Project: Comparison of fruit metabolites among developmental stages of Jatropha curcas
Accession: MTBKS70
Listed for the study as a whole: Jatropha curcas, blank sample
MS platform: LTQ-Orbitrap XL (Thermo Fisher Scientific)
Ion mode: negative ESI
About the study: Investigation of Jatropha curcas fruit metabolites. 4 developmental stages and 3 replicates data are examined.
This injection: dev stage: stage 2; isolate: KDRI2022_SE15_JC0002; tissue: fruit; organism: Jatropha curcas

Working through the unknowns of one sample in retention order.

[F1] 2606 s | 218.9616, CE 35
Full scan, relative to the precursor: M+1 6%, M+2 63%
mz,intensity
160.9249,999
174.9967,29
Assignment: Ion formula probably C8H5Cl2O3-. A better scan would help confirm this. Some main peaks are unassigned, so the spectrum may be mixed.

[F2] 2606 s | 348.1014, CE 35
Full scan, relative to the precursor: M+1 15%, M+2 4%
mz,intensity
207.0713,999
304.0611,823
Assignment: Ion formula probably C16H18N3O4S-. A better scan would help confirm this.

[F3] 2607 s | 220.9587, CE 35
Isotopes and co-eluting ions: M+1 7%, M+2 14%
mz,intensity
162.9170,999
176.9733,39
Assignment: Ion formula probably C8H5Cl2O3-. What was isolated is the M+2 isotope of that ion.

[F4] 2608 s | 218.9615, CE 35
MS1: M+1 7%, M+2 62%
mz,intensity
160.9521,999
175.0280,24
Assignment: Ion formula probably C8H5Cl2O3-. Some main peaks are unassigned, so the spectrum may be mixed.

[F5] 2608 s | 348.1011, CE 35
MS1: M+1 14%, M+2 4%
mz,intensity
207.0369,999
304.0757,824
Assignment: Tentatively Ampicillin, CC1(C)SC2C(NC(=O)C(N)c3ccccc3)C(=O)N2C1C(=O)O or a related isomer (C16H19N3O4S, [M-H]-). A better scan would help confirm this.
Possible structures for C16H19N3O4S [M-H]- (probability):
Ampicillin, CC1(C)SC2C(NC(=O)C(N)c3ccccc3)C(=O)N2C1C(=O)O (56%)
CC1(C)SC2CN(NC(=O)Cc3ccccc3)C(=O)N2C1C(=O)O (6%)
Penicillin T, CC1(C)SC2C(NC(=O)Cc3ccc(N)cc3)C(=O)N2C1C(=O)O (6%)
cephradine, CC1=C(C(=O)O)N2C(=O)C(NC(=O)C(N)C3=CCC=CC3)C2SC1 (4%)
something else (28%)

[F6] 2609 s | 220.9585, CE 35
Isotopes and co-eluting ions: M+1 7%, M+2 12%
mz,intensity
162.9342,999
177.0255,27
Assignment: Ion formula C8H5Cl2O3-; adduct and structure open. What was isolated is the M+2 isotope of that ion.

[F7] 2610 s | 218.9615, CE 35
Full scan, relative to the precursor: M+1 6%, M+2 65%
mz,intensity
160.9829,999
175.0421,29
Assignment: Ion formula probably C8H5Cl2O3-. Some main peaks are unassigned, so the spectrum may be mixed.

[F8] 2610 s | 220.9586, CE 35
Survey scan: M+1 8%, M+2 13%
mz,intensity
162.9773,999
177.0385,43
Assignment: Ion formula probably C8H5Cl2O3-. What was isolated is the M+2 isotope of that ion.

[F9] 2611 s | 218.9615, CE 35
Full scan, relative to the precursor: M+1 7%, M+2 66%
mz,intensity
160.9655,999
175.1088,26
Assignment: Ion formula C8H5Cl2O3-; adduct and structure open. Some main peaks are unassigned, so the spectrum may be mixed.

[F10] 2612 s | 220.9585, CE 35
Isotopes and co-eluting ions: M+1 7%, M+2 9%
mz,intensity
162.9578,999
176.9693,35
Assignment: Ion formula C8H5Cl2O3-; adduct and structure open. What was isolated is the M+2 isotope of that ion.

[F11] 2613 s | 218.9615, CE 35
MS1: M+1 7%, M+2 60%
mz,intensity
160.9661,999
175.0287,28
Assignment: Ion formula probably C8H5Cl2O3-. Some main peaks are unassigned, so the spectrum may be mixed.

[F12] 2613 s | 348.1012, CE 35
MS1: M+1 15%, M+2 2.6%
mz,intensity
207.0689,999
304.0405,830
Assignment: Ion formula probably C16H18N3O4S-. A better scan would help confirm this.

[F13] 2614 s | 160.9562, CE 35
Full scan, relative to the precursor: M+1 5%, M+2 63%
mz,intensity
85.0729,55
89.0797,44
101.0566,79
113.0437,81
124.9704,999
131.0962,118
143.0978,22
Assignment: Ion formula C6H3Cl2O-; adduct and structure open. A better scan would help confirm this. Some main peaks are unassigned, so the spectrum may be mixed.

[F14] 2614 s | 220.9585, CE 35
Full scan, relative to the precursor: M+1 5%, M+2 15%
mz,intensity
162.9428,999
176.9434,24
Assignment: Ion formula C8H5Cl2O3-; adduct and structure open. What was isolated is the M+2 isotope of that ion.

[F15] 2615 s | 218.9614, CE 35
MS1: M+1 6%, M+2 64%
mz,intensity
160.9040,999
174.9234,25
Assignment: Ion formula probably C8H5Cl2O3-. A better scan would help confirm this. Some main peaks are unassigned, so the spectrum may be mixed.

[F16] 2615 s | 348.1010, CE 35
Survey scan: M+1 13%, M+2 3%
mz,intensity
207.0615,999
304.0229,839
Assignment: [M-H]- of C16H19N3O4S; probably Ampicillin, CC1(C)SC2C(NC(=O)C(N)c3ccccc3)C(=O)N2C1C(=O)O or a near isomer.
Possible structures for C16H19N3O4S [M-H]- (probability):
Ampicillin, CC1(C)SC2C(NC(=O)C(N)c3ccccc3)C(=O)N2C1C(=O)O (28%)
Penicillin T, CC1(C)SC2C(NC(=O)Cc3ccc(N)cc3)C(=O)N2C1C(=O)O (5%)
something else (67%)

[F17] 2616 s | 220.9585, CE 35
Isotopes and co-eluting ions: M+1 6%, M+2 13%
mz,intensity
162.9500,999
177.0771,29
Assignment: Ion formula C8H5Cl2O3-; adduct and structure open. What was isolated is the M+2 isotope of that ion.

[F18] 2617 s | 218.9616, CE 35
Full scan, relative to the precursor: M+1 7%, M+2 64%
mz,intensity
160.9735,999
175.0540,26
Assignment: Ion formula probably C8H5Cl2O3-. Some main peaks are unassigned, so the spectrum may be mixed.

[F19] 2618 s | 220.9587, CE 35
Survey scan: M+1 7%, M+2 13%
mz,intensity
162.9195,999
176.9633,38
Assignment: Ion formula probably C8H5Cl2O3-. What was isolated is the M+2 isotope of that ion.
